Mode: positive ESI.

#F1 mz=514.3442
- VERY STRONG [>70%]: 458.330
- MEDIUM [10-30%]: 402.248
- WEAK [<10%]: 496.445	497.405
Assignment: Ion formula probably C31H49NO3P+. This ion alone may not settle the call. (p = 0.70). Eluted at 2254 s.

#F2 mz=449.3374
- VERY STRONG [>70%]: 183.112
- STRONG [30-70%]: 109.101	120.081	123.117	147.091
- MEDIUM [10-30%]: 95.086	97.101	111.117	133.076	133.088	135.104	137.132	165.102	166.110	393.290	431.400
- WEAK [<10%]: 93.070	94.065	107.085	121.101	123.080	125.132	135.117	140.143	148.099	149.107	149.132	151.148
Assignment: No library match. Tentative formulas, best first: C26H45N2O4+ (score 0.47, explains 94%). By mass alone: 151.148 C11H19+, 149.132 C11H17+, 149.107 C9H13N2+, 147.091 C9H11N2+, 137.132 C10H17+, 135.117 C10H15+, 133.076 C8H9N2+, 123.117 C9H15+, 121.101 C9H13+, 120.081 C8H10N+, 111.117 C8H15+, 109.101 C8H13+, 107.085 C8H11+, 97.101 C7H13+, 95.086 C7H11+, 94.065 C6H8N+. Eluted at 2368 s.

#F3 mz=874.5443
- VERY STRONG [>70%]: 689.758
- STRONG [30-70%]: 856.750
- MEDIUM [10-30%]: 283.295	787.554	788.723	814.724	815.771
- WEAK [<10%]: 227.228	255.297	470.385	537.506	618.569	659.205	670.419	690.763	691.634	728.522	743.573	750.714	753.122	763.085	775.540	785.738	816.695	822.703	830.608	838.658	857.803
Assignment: Ion formula probably C45H81NO13P+. Much of the strong signal is not assigned to this ion. Eluted at 2438 s.

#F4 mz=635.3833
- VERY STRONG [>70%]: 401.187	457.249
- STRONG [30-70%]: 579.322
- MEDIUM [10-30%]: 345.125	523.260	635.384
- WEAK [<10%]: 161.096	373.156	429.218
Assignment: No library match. Tentative formulas, best first: C39H56O5P+ (score 0.09, explains 100%). Losses from the precursor: C4H8 to 579.322. Eluted at 2452 s.

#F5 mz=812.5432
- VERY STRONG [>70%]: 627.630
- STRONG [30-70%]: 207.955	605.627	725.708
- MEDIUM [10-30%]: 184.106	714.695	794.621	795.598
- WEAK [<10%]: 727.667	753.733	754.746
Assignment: Ion formula probably C44H79NO10P+. Much of the strong signal is not assigned to this ion. Eluted at 2538 s.

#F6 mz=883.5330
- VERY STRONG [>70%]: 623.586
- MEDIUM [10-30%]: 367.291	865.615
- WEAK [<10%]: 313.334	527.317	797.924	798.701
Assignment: Ion formula probably C47H80O13P+. A better scan would help confirm this. Much of the strong signal is not assigned to this ion. Eluted at 2649 s.

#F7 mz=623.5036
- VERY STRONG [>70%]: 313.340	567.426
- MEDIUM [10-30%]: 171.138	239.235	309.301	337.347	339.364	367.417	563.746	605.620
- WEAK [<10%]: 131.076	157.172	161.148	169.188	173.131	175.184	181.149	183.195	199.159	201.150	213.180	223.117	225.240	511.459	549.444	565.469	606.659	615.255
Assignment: Ion formula C41H67O4+; adduct and structure open. A better scan would help confirm this. Much of the strong signal is not assigned to this ion. Eluted at 2652 s.

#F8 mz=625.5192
- VERY STRONG [>70%]: 625.516 [precursor]
- STRONG [30-70%]: 341.304 [C21H41O3+]
- MEDIUM [10-30%]: 91.054 [C7H7+]	93.070 [C7H9+]	95.086 [C7H11+]	105.070 [C8H9+]	109.101 [C8H13+]	117.070 [C9H9+]	119.085 [C9H11+]	121.101 [C9H13+]	131.085 [C10H11+]	133.101 [C10H13+]	339.289 [C21H39O3+]
- WEAK [<10%]: 97.101 [C7H13+]	107.086 [C8H11+]	111.117 [C8H15+]	123.117 [C9H15+]	135.117 [C10H15+]	145.101 [C11H13+]	147.116 [C11H15+]	159.117 [C12H15+]	161.132 [C12H17+]	201.163 [C15H21+]	255.231 [C16H31O2+]	267.267 [C18H35O+]	283.263 [C18H35O2+]	395.314 [C24H43O4+]	513.267
Assignment: Ion formula probably C41H69O4+. Likely class: Glycerolipids. (p = 0.75). Eluted at 2913 s.

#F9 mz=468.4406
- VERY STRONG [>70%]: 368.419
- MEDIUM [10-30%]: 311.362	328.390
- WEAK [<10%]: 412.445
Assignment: Ion formula C29H58NO3+; adduct and structure open. A better scan would help confirm this. Eluted at 3060 s.

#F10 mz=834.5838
- VERY STRONG [>70%]: 184.073 [C5H15NO4P+]
- MEDIUM [10-30%]: 185.077	207.998
- WEAK [<10%]: 125.000 [C2H6O4P+]	186.077
Assignment: Tentatively the lipid PC 36:2;O3 (C44H84NO11P, [M+H]+). A better scan would help confirm this. (p = 0.67). Eluted at 3085 s.

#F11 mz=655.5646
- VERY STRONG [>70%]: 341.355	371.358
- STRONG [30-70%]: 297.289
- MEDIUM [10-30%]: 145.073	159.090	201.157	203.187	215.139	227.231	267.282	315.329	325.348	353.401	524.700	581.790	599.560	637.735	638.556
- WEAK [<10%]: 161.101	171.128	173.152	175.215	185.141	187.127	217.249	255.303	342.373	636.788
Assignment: Ion formula C43H75O4+; adduct and structure open. A better scan would help confirm this. Eluted at 3176 s.

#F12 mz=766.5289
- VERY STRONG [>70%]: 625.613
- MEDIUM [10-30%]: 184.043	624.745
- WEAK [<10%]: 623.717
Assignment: Ion formula C43H75NO8P+; adduct and structure open. The selected precursor is its M+2 isotope peak. Eluted at 3190 s.

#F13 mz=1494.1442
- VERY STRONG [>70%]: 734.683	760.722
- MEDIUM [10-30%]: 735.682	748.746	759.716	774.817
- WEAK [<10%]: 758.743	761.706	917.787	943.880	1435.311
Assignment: Ion formula probably C80H164N2NaO16P2+. This ion alone may not settle the call. Much of the strong signal is not assigned to this ion. Eluted at 3318 s.

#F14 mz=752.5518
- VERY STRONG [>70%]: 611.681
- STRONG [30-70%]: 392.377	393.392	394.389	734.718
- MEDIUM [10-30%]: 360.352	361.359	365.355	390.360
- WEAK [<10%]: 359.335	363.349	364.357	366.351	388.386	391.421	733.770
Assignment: Ion formula probably C43H77NO7P+. The selected precursor is its M+2 isotope peak. Eluted at 3407 s.

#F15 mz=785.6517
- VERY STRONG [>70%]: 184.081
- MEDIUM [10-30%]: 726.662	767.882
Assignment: Ion formula probably C45H90N2O6P+. Eluted at 3484 s.

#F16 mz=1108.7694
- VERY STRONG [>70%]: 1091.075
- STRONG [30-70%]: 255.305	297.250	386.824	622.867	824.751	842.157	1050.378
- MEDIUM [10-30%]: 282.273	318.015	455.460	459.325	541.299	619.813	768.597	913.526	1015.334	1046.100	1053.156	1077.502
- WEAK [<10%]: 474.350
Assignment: Ion formula probably C58H110NO18+. Much of the strong signal is not assigned to this ion. Eluted at 3530 s.

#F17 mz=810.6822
- VERY STRONG [>70%]: 751.683 [C47H91O6+]
- MEDIUM [10-30%]: 750.966	792.762
- WEAK [<10%]: 184.058	627.678 [C45H87+]
Assignment: Tentatively the lipid HexCer 42:1;O3 (C48H93NO9, [M+H-H2O]+). (p = 0.51). Eluted at 3682 s.

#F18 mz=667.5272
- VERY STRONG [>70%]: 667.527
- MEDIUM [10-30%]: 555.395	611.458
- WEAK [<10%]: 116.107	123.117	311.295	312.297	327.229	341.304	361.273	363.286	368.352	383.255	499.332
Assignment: Ion formula C41H72NaO5+; adduct and structure open. Eluted at 3703 s.

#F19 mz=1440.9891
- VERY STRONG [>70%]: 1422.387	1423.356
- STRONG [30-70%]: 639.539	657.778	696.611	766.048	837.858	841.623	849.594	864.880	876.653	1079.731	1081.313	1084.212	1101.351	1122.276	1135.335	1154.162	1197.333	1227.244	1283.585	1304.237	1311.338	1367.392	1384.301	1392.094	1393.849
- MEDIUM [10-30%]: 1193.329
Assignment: Ion formula probably C79H144NO17P2+. Much of the strong signal is not assigned to this ion. Eluted at 3861 s.

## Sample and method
Source: Homo sapiens
MS platform: LTQ Orbitrap Velos
Study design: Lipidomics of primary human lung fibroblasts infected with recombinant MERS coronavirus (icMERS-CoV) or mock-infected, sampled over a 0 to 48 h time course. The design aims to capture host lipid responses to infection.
Material: primary lung fibroblasts
Treatment: icMERS-CoV infection
Method: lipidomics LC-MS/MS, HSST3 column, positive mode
Time: 48 h
Title: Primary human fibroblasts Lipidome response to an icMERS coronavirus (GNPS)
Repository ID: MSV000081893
